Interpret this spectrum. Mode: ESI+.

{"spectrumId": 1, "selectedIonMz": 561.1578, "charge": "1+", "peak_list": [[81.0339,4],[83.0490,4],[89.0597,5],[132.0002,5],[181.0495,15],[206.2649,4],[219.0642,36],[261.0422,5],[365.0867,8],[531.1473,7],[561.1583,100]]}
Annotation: Ion C25H30NaO13+, likely [M+Na]+ of C25H30O13; structure open. It comes off at 3.0 min.

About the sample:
MS platform: Q Exactive
Study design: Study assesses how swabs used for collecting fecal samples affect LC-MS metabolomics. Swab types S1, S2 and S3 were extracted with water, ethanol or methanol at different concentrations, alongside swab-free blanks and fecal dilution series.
Sample metadata: method: C18 RP-UHPLC Q Exactive positive; run type: blank
Project: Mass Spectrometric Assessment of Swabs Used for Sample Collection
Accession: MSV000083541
